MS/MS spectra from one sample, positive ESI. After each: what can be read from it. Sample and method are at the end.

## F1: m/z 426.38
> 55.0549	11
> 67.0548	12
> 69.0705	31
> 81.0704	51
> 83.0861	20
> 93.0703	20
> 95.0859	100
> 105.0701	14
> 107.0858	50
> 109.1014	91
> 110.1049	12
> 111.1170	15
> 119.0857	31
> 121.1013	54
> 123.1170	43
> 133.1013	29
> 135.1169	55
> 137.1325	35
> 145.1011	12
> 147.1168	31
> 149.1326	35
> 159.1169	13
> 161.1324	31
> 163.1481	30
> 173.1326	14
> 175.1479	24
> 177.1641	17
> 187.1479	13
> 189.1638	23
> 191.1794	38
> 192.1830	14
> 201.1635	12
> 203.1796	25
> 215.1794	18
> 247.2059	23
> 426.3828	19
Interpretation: Small ions: 173.1326 C13H17+, 163.1481 C12H19+, 161.1324 C12H17+, 159.1169 C12H15+, 149.1326 C11H17+, 147.1168 C11H15+, 145.1011 C11H13+, 137.1325 C10H17+, 135.1169 C10H15+, 133.1013 C10H13+, 123.1170 C9H15+, 119.0857 C9H11+, 111.1170 C8H15+, 109.1014 C8H13+, 107.0858 C8H11+, 105.0701 C8H9+, 95.0859 C7H11+, 93.0703 C7H9+, 83.0861 C6H11+, 81.0704 C6H9+, 69.0705 C5H9+, 67.0548 C5H7+. Retention time: 8.4 min.

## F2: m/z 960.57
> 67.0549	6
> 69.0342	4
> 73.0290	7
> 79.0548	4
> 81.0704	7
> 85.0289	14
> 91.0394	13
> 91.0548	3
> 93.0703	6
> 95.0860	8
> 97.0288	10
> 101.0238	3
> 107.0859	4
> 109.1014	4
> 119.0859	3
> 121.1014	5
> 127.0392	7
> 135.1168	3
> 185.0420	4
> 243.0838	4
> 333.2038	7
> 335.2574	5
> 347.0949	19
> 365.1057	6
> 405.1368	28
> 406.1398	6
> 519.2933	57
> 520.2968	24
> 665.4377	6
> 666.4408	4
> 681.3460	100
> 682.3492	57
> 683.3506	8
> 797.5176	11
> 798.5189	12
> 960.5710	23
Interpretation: Small ions: 127.0392 C6H7O3+, 97.0288 C5H5O2+, 95.0860 C7H11+, 93.0703 C7H9+, 91.0394 C3H7O3+, 85.0289 C4H5O2+, 81.0704 C6H9+, 73.0290 C3H5O2+. Retention time: 8.5 min.

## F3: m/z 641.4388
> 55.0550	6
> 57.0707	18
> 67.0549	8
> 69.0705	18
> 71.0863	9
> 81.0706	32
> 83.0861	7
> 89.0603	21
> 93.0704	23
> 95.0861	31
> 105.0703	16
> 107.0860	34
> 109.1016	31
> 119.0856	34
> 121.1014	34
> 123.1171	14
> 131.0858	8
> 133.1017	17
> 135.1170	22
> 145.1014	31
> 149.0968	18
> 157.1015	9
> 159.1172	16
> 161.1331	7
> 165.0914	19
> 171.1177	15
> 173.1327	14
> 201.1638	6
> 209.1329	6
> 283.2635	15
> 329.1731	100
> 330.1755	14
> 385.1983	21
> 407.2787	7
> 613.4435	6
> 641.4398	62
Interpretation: Small ions: 173.1327 C13H17+, 165.0914 C10H13O2+, 161.1331 C12H17+, 159.1172 C12H15+, 157.1015 C12H13+, 149.0968 C10H13O+, 145.1014 C11H13+, 135.1170 C10H15+, 133.1017 C10H13+, 131.0858 C10H11+, 123.1171 C9H15+, 119.0856 C9H11+, 109.1016 C8H13+, 107.0860 C8H11+, 105.0703 C8H9+, 95.0861 C7H11+, 93.0704 C7H9+, 89.0603 C4H9O2+, 83.0861 C6H11+, 67.0549 C5H7+. Retention time: 8.5 min.

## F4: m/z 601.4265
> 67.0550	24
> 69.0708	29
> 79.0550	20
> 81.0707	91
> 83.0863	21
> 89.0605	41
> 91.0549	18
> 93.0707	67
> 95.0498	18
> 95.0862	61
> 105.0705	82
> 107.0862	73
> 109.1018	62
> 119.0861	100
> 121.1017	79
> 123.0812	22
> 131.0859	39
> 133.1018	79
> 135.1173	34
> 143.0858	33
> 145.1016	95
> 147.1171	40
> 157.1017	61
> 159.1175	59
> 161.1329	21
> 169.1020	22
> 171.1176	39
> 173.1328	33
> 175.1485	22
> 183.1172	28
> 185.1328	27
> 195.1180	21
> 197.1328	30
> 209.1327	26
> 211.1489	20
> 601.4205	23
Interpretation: Small ions: 173.1328 C13H17+, 171.1176 C13H15+, 161.1329 C12H17+, 159.1175 C12H15+, 157.1017 C12H13+, 147.1171 C11H15+, 145.1016 C11H13+, 143.0858 C11H11+, 135.1173 C10H15+, 133.1018 C10H13+, 131.0859 C10H11+, 123.0812 C8H11O+, 119.0861 C9H11+, 109.1018 C8H13+, 105.0705 C8H9+, 95.0498 C6H7O+, 91.0549 C7H7+. Retention time: 8.5 min.

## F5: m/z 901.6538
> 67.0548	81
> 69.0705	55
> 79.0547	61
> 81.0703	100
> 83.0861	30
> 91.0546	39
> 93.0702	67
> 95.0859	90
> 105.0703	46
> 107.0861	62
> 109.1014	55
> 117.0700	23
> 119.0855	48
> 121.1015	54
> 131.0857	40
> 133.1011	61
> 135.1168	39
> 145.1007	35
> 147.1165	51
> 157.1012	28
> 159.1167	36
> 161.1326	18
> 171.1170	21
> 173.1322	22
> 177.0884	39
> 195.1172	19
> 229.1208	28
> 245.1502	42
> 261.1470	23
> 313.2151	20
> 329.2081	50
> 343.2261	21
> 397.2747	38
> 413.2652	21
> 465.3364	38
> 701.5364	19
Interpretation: Small ions: 173.1322 C13H17+, 171.1170 C13H15+, 161.1326 C12H17+, 159.1167 C12H15+, 157.1012 C12H13+, 147.1165 C11H15+, 135.1168 C10H15+, 133.1011 C10H13+, 131.0857 C10H11+, 119.0855 C9H11+, 117.0700 C9H9+, 109.1014 C8H13+, 107.0861 C8H11+, 105.0703 C8H9+, 95.0859 C7H11+, 93.0702 C7H9+, 91.0546 C7H7+, 83.0861 C6H11+, 81.0703 C6H9+, 79.0547 C6H7+, 69.0705 C5H9+, 67.0548 C5H7+. Retention time: 8.4 min.

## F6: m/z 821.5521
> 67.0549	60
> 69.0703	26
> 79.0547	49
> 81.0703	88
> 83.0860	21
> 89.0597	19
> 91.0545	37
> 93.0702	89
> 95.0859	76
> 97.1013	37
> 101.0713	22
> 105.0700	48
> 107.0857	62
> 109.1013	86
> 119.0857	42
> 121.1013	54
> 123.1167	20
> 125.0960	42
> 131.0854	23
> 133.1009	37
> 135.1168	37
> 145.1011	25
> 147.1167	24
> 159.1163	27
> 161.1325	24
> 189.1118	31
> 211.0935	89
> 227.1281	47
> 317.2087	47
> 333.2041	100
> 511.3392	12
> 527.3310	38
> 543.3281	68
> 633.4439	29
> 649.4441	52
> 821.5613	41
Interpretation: Small ions: 161.1325 C12H17+, 147.1167 C11H15+, 145.1011 C11H13+, 135.1168 C10H15+, 133.1009 C10H13+, 131.0854 C10H11+, 125.0960 C8H13O+, 123.1167 C9H15+, 119.0857 C9H11+, 109.1013 C8H13+, 107.0857 C8H11+, 105.0700 C8H9+, 101.0713 C4H9N2O+, 97.1013 C7H13+, 95.0859 C7H11+, 93.0702 C7H9+, 91.0545 C7H7+, 89.0597 C4H9O2+, 83.0860 C6H11+, 81.0703 C6H9+, 79.0547 C6H7+, 69.0703 C5H9+. Retention time: 8.6 min.

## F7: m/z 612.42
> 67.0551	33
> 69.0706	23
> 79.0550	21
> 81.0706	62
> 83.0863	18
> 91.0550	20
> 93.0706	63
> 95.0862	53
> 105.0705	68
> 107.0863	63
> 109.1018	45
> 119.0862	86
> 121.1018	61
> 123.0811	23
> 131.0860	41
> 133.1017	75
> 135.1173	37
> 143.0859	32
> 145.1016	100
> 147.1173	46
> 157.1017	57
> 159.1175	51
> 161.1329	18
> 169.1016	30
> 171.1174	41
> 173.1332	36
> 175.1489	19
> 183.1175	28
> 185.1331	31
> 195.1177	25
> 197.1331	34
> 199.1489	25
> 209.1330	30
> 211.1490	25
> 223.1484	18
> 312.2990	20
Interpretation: Small ions: 173.1332 C13H17+, 171.1174 C13H15+, 169.1016 C13H13+, 161.1329 C12H17+, 159.1175 C12H15+, 157.1017 C12H13+, 147.1173 C11H15+, 145.1016 C11H13+, 143.0859 C11H11+, 135.1173 C10H15+, 133.1017 C10H13+, 131.0860 C10H11+, 123.0811 C8H11O+, 119.0862 C9H11+, 109.1018 C8H13+, 105.0705 C8H9+. Retention time: 8.5 min.

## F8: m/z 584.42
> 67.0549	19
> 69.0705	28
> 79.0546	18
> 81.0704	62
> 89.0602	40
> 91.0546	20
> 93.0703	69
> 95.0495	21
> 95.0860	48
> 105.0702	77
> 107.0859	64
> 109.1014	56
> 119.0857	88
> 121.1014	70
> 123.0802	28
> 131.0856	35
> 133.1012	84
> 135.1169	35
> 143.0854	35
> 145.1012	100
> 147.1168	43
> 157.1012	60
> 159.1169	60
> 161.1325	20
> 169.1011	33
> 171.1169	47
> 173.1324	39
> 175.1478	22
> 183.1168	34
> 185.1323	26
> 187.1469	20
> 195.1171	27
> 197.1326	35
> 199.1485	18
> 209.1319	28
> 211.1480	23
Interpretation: Small ions: 173.1324 C13H17+, 171.1169 C13H15+, 169.1011 C13H13+, 161.1325 C12H17+, 159.1169 C12H15+, 157.1012 C12H13+, 147.1168 C11H15+, 145.1012 C11H13+, 143.0854 C11H11+, 135.1169 C10H15+, 133.1012 C10H13+, 131.0856 C10H11+, 123.0802 C8H11O+, 119.0857 C9H11+, 109.1014 C8H13+, 107.0859 C8H11+, 105.0702 C8H9+, 95.0860 C7H11+, 95.0495 C6H7O+, 93.0703 C7H9+, 91.0546 C7H7+, 89.0602 C4H9O2+, 81.0704 C6H9+, 79.0546 C6H7+, 69.0705 C5H9+. Retention time: 8.5 min.

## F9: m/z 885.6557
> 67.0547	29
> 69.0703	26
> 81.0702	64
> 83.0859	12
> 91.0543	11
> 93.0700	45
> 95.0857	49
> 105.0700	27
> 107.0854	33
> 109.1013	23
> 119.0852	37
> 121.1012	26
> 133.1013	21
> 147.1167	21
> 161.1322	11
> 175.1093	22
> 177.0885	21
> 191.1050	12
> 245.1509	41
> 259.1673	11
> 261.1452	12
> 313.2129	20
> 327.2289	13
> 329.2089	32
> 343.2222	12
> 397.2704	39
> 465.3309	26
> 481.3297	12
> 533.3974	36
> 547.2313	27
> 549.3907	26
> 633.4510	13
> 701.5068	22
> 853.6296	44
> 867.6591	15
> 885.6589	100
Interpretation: Small ions: 161.1322 C12H17+, 147.1167 C11H15+, 133.1013 C10H13+, 119.0852 C9H11+, 109.1013 C8H13+, 107.0854 C8H11+, 105.0700 C8H9+, 95.0857 C7H11+, 93.0700 C7H9+, 91.0543 C7H7+, 83.0859 C6H11+, 81.0702 C6H9+, 69.0703 C5H9+, 67.0547 C5H7+. Retention time: 8.5 min.

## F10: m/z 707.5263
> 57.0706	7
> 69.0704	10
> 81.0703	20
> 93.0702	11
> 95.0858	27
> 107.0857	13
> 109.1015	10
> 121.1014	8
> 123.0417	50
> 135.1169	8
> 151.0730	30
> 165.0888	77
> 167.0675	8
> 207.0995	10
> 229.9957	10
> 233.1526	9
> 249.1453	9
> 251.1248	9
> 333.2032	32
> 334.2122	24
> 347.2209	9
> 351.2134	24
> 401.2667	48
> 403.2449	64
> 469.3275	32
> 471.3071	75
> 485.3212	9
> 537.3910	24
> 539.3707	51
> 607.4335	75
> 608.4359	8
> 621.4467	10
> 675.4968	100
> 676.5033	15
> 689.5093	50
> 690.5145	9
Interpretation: Small ions: 135.1169 C10H15+, 109.1015 C8H13+, 107.0857 C8H11+, 95.0858 C7H11+, 93.0702 C7H9+, 81.0703 C6H9+, 69.0704 C5H9+. Retention time: 8.6 min.

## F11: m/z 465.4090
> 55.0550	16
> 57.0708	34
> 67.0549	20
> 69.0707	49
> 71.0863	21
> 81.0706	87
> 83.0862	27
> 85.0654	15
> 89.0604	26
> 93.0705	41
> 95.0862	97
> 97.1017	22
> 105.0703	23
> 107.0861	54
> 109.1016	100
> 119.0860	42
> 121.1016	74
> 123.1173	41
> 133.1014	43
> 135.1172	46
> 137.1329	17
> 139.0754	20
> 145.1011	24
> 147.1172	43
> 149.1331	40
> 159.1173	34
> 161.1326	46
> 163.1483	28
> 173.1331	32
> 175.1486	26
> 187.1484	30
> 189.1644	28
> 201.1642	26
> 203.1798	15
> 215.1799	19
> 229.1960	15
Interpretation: Small ions: 173.1331 C13H17+, 163.1483 C12H19+, 161.1326 C12H17+, 159.1173 C12H15+, 149.1331 C11H17+, 147.1172 C11H15+, 145.1011 C11H13+, 137.1329 C10H17+, 135.1172 C10H15+, 133.1014 C10H13+, 123.1173 C9H15+, 119.0860 C9H11+, 109.1016 C8H13+, 107.0861 C8H11+, 105.0703 C8H9+, 97.1017 C7H13+, 95.0862 C7H11+, 93.0705 C7H9+, 85.0654 C5H9O+. Retention time: 8.5 min.

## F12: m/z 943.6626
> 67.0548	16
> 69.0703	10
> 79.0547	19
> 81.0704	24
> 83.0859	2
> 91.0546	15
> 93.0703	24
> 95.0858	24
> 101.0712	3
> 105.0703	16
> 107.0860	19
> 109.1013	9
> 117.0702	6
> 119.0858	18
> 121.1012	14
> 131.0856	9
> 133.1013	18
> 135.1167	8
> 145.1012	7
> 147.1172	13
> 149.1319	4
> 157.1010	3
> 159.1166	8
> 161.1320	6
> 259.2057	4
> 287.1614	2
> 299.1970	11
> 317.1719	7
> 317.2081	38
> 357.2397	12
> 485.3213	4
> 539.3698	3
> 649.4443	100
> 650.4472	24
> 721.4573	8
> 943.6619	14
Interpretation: Small ions: 159.1166 C12H15+, 147.1172 C11H15+, 145.1012 C11H13+, 135.1167 C10H15+, 133.1013 C10H13+, 131.0856 C10H11+, 119.0858 C9H11+, 117.0702 C9H9+, 109.1013 C8H13+, 107.0860 C8H11+, 105.0703 C8H9+, 95.0858 C7H11+, 93.0703 C7H9+, 91.0546 C7H7+, 81.0704 C6H9+, 79.0547 C6H7+, 69.0703 C5H9+, 67.0548 C5H7+. Retention time: 8.6 min.

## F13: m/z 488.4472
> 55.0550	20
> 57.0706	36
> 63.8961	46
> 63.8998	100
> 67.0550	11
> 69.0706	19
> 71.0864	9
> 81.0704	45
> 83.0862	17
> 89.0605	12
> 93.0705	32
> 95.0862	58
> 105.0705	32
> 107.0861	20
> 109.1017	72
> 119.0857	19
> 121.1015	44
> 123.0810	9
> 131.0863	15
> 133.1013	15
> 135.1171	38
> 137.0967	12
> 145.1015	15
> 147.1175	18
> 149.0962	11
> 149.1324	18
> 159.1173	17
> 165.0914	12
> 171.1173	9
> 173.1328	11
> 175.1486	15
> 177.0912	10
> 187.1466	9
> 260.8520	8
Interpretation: Small ions: 173.1328 C13H17+, 171.1173 C13H15+, 165.0914 C10H13O2+, 159.1173 C12H15+, 149.1324 C11H17+, 149.0962 C10H13O+, 147.1175 C11H15+, 145.1015 C11H13+, 137.0967 C9H13O+, 135.1171 C10H15+, 133.1013 C10H13+, 123.0810 C8H11O+, 119.0857 C9H11+, 109.1017 C8H13+, 107.0861 C8H11+, 105.0705 C8H9+, 93.0705 C7H9+, 83.0862 C6H11+, 81.0704 C6H9+. Retention time: 8.5 min.

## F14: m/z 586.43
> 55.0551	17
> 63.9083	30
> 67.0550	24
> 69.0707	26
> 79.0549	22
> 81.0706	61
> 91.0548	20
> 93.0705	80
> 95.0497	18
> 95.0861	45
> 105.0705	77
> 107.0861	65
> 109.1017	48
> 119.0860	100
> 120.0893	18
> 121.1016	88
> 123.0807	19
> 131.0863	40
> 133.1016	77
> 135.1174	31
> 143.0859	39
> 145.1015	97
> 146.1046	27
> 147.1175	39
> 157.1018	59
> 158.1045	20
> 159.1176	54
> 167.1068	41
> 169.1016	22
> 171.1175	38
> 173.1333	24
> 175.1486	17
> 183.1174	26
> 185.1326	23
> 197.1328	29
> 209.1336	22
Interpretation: Small ions: 171.1175 C13H15+, 169.1016 C13H13+, 159.1176 C12H15+, 157.1018 C12H13+, 147.1175 C11H15+, 145.1015 C11H13+, 143.0859 C11H11+, 135.1174 C10H15+, 133.1016 C10H13+, 123.0807 C8H11O+, 119.0860 C9H11+, 109.1017 C8H13+, 107.0861 C8H11+, 105.0705 C8H9+, 95.0861 C7H11+, 95.0497 C6H7O+, 93.0705 C7H9+, 91.0548 C7H7+. Retention time: 8.5 min.

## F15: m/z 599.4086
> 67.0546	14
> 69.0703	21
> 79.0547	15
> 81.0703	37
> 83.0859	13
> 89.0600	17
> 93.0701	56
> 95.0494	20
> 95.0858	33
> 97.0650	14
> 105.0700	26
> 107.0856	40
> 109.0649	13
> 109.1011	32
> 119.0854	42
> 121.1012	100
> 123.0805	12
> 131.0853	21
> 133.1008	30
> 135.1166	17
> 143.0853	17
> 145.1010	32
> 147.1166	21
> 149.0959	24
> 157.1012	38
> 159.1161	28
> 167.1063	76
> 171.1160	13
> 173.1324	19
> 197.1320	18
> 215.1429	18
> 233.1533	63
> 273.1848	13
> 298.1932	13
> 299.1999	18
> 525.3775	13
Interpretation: Small ions: 173.1324 C13H17+, 157.1012 C12H13+, 149.0959 C10H13O+, 147.1166 C11H15+, 145.1010 C11H13+, 143.0853 C11H11+, 135.1166 C10H15+, 133.1008 C10H13+, 131.0853 C10H11+, 123.0805 C8H11O+, 119.0854 C9H11+, 109.1011 C8H13+, 109.0649 C7H9O+, 107.0856 C8H11+, 105.0700 C8H9+, 97.0650 C6H9O+, 95.0858 C7H11+, 95.0494 C6H7O+, 93.0701 C7H9+, 89.0600 C4H9O2+, 83.0859 C6H11+, 81.0703 C6H9+, 79.0547 C6H7+, 69.0703 C5H9+, 67.0546 C5H7+. Retention time: 8.4 min.

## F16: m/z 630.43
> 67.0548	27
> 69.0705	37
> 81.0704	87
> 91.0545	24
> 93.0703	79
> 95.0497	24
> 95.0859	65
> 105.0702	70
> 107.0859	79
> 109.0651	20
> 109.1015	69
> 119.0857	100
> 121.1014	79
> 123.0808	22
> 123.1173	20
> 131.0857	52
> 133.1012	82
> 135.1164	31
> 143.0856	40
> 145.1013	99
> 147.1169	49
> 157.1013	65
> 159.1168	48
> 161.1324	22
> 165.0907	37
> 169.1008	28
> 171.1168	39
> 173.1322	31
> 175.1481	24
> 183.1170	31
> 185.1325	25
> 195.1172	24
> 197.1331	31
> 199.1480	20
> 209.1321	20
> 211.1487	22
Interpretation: Small ions: 173.1322 C13H17+, 171.1168 C13H15+, 161.1324 C12H17+, 159.1168 C12H15+, 157.1013 C12H13+, 147.1169 C11H15+, 145.1013 C11H13+, 143.0856 C11H11+, 133.1012 C10H13+, 131.0857 C10H11+, 123.1173 C9H15+, 123.0808 C8H11O+, 119.0857 C9H11+, 109.1015 C8H13+, 109.0651 C7H9O+, 107.0859 C8H11+, 105.0702 C8H9+, 95.0859 C7H11+, 95.0497 C6H7O+, 93.0703 C7H9+, 91.0545 C7H7+, 81.0704 C6H9+, 67.0548 C5H7+. Retention time: 8.5 min.

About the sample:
Organism: Euphorbiaceae
Instrument: Q-Exactive Plus
Preparation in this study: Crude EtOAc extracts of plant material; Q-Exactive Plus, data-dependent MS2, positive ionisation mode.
Sample: extract: ethyl acetate; material: plant crude extract; setting: New Caledonia; method: Q-Exactive Plus, ddMS2, positive mode
Dataset: New Caledonian Euphorbiaceae part1
